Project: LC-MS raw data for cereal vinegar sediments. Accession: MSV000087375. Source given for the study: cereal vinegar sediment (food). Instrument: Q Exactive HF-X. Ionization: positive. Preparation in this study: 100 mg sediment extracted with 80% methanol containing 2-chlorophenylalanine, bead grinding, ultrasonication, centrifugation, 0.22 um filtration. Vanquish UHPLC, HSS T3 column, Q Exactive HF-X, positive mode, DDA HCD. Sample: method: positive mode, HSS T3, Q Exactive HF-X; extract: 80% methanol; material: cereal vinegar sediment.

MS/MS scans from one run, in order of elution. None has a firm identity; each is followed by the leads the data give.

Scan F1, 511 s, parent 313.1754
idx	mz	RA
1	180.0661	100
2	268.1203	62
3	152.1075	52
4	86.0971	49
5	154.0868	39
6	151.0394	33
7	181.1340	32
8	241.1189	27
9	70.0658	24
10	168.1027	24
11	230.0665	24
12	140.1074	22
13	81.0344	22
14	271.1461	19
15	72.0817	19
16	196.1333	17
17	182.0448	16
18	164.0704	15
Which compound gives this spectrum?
Best ion formula, uncertain: C15H25N2O5+.
Annotated peaks: 70.0658: C4H8N+; 72.0817: C4H10N+; 81.0344: C5H5O+; 86.0971: C5H12N+; 140.1074: C8H14NO+ loss of C7H11NO4; 151.0394: C8H7O3+ loss of C7H18N2O2; 152.1075: C9H14NO+ loss of C6H11NO4; 154.0868: C8H12NO2+ loss of C7H13NO3; 164.0704: C9H10NO2+ loss of C6H15NO3; 168.1027: C9H14NO2+ loss of C6H11NO3; 180.0661: C9H10NO3+ loss of C6H15NO2; 181.1340: C10H17N2O+ loss of C5H8O4; 182.0448: C8H8NO4+ loss of C7H17NO; 196.1333: C11H18NO2+ loss of C4H7NO3; 241.1189: C11H17N2O4+ loss of C4H8O

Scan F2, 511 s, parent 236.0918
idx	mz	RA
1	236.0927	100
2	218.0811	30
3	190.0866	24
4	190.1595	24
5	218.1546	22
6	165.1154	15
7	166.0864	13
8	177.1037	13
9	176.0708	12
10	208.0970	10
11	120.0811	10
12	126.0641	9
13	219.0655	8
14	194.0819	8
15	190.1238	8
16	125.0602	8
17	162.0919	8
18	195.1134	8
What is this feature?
Best ion formula, uncertain: C12H14NO4+.
Annotated peaks: 120.0811: C8H10N+ loss of C4H4O4; 125.0602: C7H9O2+ loss of C5H5NO2; 162.0919: C10H12NO+ loss of C2H2O3; 166.0864: C9H12NO2+ loss of C3H2O2; 176.0708: C10H10NO2+ loss of C2H4O2; 190.0866: C11H12NO2+ loss of CH2O2; 194.0819: C10H12NO3+ loss of C2H2O; 208.0970: C11H14NO3+ loss of CO; 219.0655: C12H11O4+ loss of NH3; 236.0927: precursor

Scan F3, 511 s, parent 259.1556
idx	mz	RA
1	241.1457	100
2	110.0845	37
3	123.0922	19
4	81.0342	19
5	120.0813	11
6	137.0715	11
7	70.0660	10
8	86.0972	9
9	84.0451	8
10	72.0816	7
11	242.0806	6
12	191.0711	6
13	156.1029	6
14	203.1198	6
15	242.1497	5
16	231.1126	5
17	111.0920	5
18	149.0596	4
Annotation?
Neutral losses: H2O to 241.1457. Tentative formulas, best first: C14H19N4O+ 0.89. The first would be C14H18N4O as [M+H]+. Under C14H19N4O+: main product ions: 241.1457 C14H17N4+, 137.0715 C7H9N2O+, 123.0922 C7H11N2+, 120.0813 C8H10N+, 111.0920 C6H11N2+, 86.0972 C5H12N+, 84.0451 C4H6NO+, 81.0342 C5H5O+, 72.0816 C4H10N+, 70.0660 C4H8N+.

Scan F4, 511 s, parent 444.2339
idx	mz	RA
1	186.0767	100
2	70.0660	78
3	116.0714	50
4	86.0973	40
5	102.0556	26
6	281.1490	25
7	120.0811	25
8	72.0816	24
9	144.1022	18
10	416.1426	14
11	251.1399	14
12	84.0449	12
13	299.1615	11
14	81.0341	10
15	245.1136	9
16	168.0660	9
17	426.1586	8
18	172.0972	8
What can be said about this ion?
Low-mass fragments fit 168.0660 C8H10NO3+, 144.1022 C7H14NO2+, 120.0811 C8H10N+, 116.0714 C5H10NO2+, 102.0556 C4H8NO2+, 86.0973 C5H12N+, 84.0449 C4H6NO+, 81.0341 C5H5O+, 72.0816 C4H10N+, 70.0660 C4H8N+. Commonly read as 120.0811 (phenylalanine immonium), 86.0973 (leucine or isoleucine immonium), 70.0660 (proline immonium), though other structures fit. Tentative formulas, best first: C20H34N3O8+ 0.43.

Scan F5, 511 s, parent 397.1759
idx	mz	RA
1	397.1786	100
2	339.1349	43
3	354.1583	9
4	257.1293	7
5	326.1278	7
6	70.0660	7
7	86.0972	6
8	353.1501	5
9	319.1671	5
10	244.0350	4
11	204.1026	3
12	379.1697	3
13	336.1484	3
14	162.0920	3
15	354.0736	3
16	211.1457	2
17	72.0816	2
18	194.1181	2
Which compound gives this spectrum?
C22H25N2O5+; most likely C22H24N2O5 as [M+H]+. No structure assigned.
Annotated peaks: 70.0660: C4H8N+; 72.0816: C4H10N+; 86.0972: C5H12N+; 162.0920: C10H12NO+; 194.1181: C11H16NO2+; 204.1026: C12H14NO2+ loss of C10H11NO3; 211.1457: C11H19N2O2+ loss of C11H6O3; 257.1293: C15H17N2O2+ loss of C7H8O3; 326.1278: C18H18N2O4+•; 339.1349: C19H19N2O4+ loss of C3H6O; 353.1501: C20H21N2O4+ loss of C2H4O; 354.1583: C20H22N2O4+•; 397.1786: precursor

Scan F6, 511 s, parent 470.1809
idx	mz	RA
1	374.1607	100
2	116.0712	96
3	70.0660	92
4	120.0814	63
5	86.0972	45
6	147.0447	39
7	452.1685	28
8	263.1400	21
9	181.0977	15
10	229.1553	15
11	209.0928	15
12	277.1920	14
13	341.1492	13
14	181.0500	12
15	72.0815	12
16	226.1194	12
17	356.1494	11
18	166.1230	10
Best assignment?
Low-mass fragments fit 120.0814 C8H10N+, 116.0712 C5H10NO2+, 86.0972 C5H12N+, 72.0815 C4H10N+, 70.0660 C4H8N+. Commonly read as 120.0814 (phenylalanine immonium), 86.0972 (leucine or isoleucine immonium), 70.0660 (proline immonium), though other structures fit.

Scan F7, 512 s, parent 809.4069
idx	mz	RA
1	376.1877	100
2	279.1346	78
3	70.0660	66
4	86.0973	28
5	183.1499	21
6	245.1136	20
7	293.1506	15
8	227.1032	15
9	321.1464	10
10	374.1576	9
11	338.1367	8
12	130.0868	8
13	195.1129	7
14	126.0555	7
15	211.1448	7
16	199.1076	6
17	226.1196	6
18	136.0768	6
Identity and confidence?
Low-mass fragments fit 136.0768 C8H10NO+, 130.0868 C6H12NO2+, 126.0555 C6H8NO2+, 86.0973 C5H12N+, 70.0660 C4H8N+. Commonly read as 86.0973 (leucine or isoleucine immonium), 70.0660 (proline immonium), though other structures fit.

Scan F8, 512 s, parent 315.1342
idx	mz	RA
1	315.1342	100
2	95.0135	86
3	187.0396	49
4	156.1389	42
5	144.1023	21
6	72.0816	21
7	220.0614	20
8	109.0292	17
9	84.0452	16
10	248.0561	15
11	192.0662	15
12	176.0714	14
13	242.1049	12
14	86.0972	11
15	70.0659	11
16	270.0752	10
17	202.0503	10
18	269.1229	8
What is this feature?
Best ion formula, uncertain: C17H19N2O4+.
Annotated peaks: 70.0659: C4H8N+; 72.0816: C4H10N+; 84.0452: C4H6NO+; 86.0972: C5H12N+; 95.0135: C5H3O2+; 109.0292: C6H5O2+; 144.1023: C7H14NO2+ loss of C10H5NO2; 176.0714: C10H10NO2+ loss of C7H9NO2; 187.0396: C11H7O3+ loss of C6H12N2O; 192.0662: C10H10NO3+ loss of C7H9NO; 202.0503: C11H8NO3+ loss of C6H11NO; 220.0614: C11H10NO4+ loss of C6H9N; 315.1342: precursor

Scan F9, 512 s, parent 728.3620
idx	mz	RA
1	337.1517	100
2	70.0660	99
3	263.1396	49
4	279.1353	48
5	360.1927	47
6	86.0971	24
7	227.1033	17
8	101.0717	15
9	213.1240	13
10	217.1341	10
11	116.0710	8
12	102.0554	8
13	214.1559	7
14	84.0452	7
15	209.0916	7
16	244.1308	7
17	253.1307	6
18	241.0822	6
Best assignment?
Low-mass fragments fit 116.0710 C5H10NO2+, 102.0554 C4H8NO2+, 101.0717 C4H9N2O+, 86.0971 C5H12N+, 84.0452 C4H6NO+, 70.0660 C4H8N+. Commonly read as 86.0971 (leucine or isoleucine immonium), 70.0660 (proline immonium), though other structures fit.

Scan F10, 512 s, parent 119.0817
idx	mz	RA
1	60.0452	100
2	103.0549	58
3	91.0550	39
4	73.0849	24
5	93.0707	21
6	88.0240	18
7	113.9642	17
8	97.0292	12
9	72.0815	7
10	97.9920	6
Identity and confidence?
Best ion formula, uncertain: C4H11N2O2+. This spectrum alone may not be enough to confirm it. Some main peaks are unassigned, so the spectrum may be mixed.

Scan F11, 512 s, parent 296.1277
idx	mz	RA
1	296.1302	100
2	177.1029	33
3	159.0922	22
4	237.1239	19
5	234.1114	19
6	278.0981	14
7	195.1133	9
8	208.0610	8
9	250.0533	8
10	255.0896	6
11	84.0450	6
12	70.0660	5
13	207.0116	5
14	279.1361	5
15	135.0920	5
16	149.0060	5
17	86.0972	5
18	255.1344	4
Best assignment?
Low-mass fragments fit 159.0922 C10H11N2+, 135.0920 C8H11N2+, 86.0972 C5H12N+, 84.0450 C4H6NO+, 70.0660 C4H8N+. Commonly read as 159.0922 (tryptophan immonium), 84.0450 (glutamate or glutamine fragment), 70.0660 (proline immonium), though other structures fit.

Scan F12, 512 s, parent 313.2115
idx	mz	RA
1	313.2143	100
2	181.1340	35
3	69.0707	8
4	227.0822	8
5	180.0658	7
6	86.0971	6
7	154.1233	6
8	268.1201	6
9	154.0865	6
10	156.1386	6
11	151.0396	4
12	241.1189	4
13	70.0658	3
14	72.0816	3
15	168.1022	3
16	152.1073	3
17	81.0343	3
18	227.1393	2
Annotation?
Best ion formula, uncertain: C16H29N2O4+.
Annotated peaks: 69.0707: C5H9+; 70.0658: C4H8N+; 72.0816: C4H10N+; 81.0343: C5H5O+; 86.0971: C5H12N+; 151.0396: C8H7O3+ loss of C8H22N2O; 152.1073: C9H14NO+ loss of C7H15NO3; 154.0865: C8H12NO2+ loss of C8H17NO2; 154.1233: C9H16NO+ loss of C7H13NO3; 156.1386: C9H18NO+ loss of C7H11NO3; 168.1022: C9H14NO2+ loss of C7H15NO2; 181.1340: C10H17N2O+ loss of C6H12O3; 227.1393: C11H19N2O3+ loss of C5H10O; 241.1189: C11H17N2O4+ loss of C5H12; 313.2143: precursor

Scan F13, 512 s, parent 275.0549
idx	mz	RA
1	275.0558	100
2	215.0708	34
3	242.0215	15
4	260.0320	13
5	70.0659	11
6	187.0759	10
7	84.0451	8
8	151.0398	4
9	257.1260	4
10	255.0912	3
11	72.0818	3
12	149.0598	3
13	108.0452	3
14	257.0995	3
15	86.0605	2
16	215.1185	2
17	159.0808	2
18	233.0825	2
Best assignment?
Probably not a sample metabolite as such: calcium adduct ion, CaC8H15N2O6+.

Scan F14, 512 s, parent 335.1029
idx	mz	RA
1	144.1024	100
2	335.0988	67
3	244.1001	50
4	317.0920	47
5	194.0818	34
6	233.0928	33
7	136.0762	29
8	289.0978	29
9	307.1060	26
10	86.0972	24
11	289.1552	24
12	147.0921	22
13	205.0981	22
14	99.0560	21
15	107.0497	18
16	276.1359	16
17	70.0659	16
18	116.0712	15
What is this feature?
Neutral losses: CH2O2 to 289.0978. Low-mass fragments fit 147.0921 C9H11N2+, 144.1024 C7H14NO2+, 136.0762 C8H10NO+, 116.0712 C5H10NO2+, 107.0497 C7H7O+, 99.0560 C4H7N2O+, 86.0972 C5H12N+, 70.0659 C4H8N+. Commonly read as 136.0762 (tyrosine immonium), 86.0972 (leucine or isoleucine immonium), 70.0659 (proline immonium), though other structures fit.

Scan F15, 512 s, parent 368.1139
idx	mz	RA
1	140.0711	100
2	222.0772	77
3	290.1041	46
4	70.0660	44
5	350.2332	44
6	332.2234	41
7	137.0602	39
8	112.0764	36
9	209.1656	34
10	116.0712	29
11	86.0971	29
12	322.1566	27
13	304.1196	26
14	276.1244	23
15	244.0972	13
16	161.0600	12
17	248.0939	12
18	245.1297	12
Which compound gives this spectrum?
Low-mass fragments fit 140.0711 C7H10NO2+, 116.0712 C5H10NO2+, 112.0764 C6H10NO+, 86.0971 C5H12N+, 70.0660 C4H8N+. Commonly read as 86.0971 (leucine or isoleucine immonium), 70.0660 (proline immonium), though other structures fit.

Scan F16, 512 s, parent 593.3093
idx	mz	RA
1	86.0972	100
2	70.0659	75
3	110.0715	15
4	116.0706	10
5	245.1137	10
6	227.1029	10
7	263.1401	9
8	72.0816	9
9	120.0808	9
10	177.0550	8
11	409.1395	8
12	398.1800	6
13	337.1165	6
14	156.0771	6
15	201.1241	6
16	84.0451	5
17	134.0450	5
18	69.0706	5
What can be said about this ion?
Low-mass fragments fit 156.0771 C6H10N3O2+, 120.0808 C8H10N+, 116.0706 C5H10NO2+, 110.0715 C5H8N3+, 86.0972 C5H12N+, 84.0451 C4H6NO+, 72.0816 C4H10N+, 70.0659 C4H8N+. Commonly read as 86.0972 (leucine or isoleucine immonium), 70.0659 (proline immonium), though other structures fit.

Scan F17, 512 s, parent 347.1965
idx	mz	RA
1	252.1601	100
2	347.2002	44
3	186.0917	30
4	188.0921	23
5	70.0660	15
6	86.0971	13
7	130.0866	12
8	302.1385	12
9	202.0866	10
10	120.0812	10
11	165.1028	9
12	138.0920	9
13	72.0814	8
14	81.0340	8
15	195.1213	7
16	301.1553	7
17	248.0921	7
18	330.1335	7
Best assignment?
Best ion formula, uncertain: C19H27N2O4+.
Annotated peaks: 70.0660: C4H8N+; 72.0814: C4H10N+; 81.0340: C5H5O+; 86.0971: C5H12N+; 120.0812: C8H10N+; 130.0866: C6H12NO2+; 138.0920: C8H12NO+; 165.1028: C9H13N2O+ loss of C10H14O3; 186.0917: C12H12NO+ loss of C7H15NO3; 188.0921: C8H14NO4+ loss of C11H13N; 202.0866: C12H12NO2+ loss of C7H15NO2; 248.0921: C13H14NO4+ loss of C6H13N; 252.1601: C14H22NO3+ loss of C5H5NO; 301.1553: C17H21N2O3+ loss of C2H6O; 347.2002: precursor

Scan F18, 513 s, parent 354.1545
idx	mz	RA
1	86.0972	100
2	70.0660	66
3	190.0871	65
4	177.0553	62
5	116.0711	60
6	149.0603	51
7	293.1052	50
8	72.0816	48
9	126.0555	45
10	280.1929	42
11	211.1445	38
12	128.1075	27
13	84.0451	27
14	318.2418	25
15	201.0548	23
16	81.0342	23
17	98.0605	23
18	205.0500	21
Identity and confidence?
C17H24NO7+; most likely C17H23NO7 as [M+H]+. No structure assigned.
Annotated peaks: 70.0660: C4H8N+; 72.0816: C4H10N+; 81.0342: C5H5O+; 84.0451: C4H6NO+; 86.0972: C5H12N+; 98.0605: C5H8NO+; 116.0711: C5H10NO2+; 126.0555: C6H8NO2+; 128.1075: C7H14NO+; 149.0603: C9H9O2+; 177.0553: C10H9O3+ loss of C7H15NO4; 190.0871: C11H12NO2+ loss of C6H12O5; 205.0500: C11H9O4+ loss of C6H15NO3

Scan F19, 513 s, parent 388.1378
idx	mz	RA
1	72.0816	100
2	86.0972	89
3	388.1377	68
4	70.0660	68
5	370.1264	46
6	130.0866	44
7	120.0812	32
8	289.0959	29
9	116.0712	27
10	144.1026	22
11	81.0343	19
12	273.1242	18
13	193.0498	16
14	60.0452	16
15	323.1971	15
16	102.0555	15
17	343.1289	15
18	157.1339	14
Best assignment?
Tentative formulas, best first: C20H22NO7+ 0.74; C18H23NNaO7+ 0.12; C14H23N5O6P+ 0.10. The first would be C20H21NO7 as [M+H]+. Under C20H22NO7+: assigned ions: 193.0498 C10H9O4+, 144.1026 C7H14NO2+, 130.0866 C6H12NO2+, 120.0812 C8H10N+, 116.0712 C5H10NO2+, 102.0555 C4H8NO2+, 86.0972 C5H12N+, 81.0343 C5H5O+, 72.0816 C4H10N+, 70.0660 C4H8N+, 60.0452 C2H6NO+.

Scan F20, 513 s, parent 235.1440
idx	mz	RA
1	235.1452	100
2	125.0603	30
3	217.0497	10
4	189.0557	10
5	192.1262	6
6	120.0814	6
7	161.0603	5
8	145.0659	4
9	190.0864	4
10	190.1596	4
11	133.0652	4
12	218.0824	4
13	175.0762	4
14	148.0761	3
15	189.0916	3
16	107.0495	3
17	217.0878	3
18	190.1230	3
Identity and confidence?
Best ion formula, uncertain: C13H19N2O2+. This spectrum alone may not be enough to confirm it.
Annotated peaks: 107.0495: C7H7O+ loss of C6H12N2O; 120.0814: C8H10N+ loss of C5H9NO2; 125.0603: C7H9O2+ loss of C6H10N2; 133.0652: C9H9O+ loss of C4H10N2O; 145.0659: C10H9O+ loss of C3H10N2O; 148.0761: C9H10NO+ loss of C4H9NO; 161.0603: C10H9O2+ loss of C3H10N2; 175.0762: C11H11O2+ loss of C2H8N2; 189.0916: C12H13O2+ loss of CH6N2; 190.0864: C11H12NO2+ loss of C2H7N; 190.1230: C12H16NO+ loss of CH3NO; 192.1262: C11H16N2O+•; 235.1452: precursor

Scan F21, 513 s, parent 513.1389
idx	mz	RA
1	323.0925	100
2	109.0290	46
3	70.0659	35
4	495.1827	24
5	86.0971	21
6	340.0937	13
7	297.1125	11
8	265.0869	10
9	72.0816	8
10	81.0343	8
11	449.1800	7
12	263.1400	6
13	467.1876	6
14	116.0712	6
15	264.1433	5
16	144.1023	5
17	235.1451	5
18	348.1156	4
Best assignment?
Low-mass fragments fit 116.0712 C5H10NO2+, 109.0290 C6H5O2+, 86.0971 C5H12N+, 81.0343 C5H5O+, 72.0816 C4H10N+, 70.0659 C4H8N+. Commonly read as 86.0971 (leucine or isoleucine immonium), 70.0659 (proline immonium), though other structures fit.

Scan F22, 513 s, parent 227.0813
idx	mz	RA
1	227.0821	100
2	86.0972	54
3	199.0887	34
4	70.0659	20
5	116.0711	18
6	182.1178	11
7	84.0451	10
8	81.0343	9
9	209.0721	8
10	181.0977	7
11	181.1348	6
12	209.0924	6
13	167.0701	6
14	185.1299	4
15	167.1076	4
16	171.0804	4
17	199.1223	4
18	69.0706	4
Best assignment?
C13H11N2O2+; most likely C13H10N2O2 as [M+H]+. No structure assigned.

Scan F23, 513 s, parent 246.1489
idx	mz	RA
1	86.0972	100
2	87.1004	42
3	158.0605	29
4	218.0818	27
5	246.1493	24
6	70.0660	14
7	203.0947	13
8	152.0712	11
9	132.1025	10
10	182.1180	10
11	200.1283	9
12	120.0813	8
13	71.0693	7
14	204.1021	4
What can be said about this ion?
Best ion formula, uncertain: C15H20NO2+.
Annotated peaks: 70.0660: C4H8N+ loss of C11H12O2; 86.0972: C5H12N+ loss of C10H8O2; 120.0813: C8H10N+ loss of C7H10O2; 132.1025: C6H14NO2+ loss of C9H6; 152.0712: C8H10NO2+ loss of C7H10; 158.0605: C10H8NO+ loss of C5H12O; 182.1180: C10H16NO2+ loss of C5H4; 203.0947: C12H13NO2+•; 204.1021: C12H14NO2+ loss of C3H6; 246.1493: precursor

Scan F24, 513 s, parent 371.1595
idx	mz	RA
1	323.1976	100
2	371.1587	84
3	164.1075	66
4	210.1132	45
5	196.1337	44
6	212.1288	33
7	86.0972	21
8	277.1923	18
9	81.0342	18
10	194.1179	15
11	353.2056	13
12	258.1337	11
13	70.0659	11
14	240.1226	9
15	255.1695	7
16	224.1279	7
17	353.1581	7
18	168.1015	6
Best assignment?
Low-mass fragments fit 164.1075 C10H14NO+, 86.0972 C5H12N+, 81.0342 C5H5O+, 70.0659 C4H8N+. Commonly read as 86.0972 (leucine or isoleucine immonium), though other structures fit.

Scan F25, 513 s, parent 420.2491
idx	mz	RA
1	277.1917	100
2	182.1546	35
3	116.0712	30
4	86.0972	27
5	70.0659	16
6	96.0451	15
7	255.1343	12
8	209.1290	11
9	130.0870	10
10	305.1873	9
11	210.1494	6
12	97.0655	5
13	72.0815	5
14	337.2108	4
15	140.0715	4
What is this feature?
C22H34N3O5+; most likely C22H33N3O5 as [M+H]+. No structure assigned. Class: Carboxylic acids and derivatives.
Annotated peaks: 70.0659: C4H8N+; 72.0815: C4H10N+; 86.0972: C5H12N+; 96.0451: C5H6NO+; 97.0655: C6H9O+; 116.0712: C5H10NO2+; 130.0870: C6H12NO2+; 140.0715: C7H10NO2+; 182.1546: C11H20NO+; 209.1290: C11H17N2O2+; 210.1494: C12H20NO2+; 255.1343: C12H19N2O4+ loss of C10H15NO; 277.1917: C16H25N2O2+ loss of C6H9NO3; 305.1873: C17H25N2O3+ loss of C5H9NO2
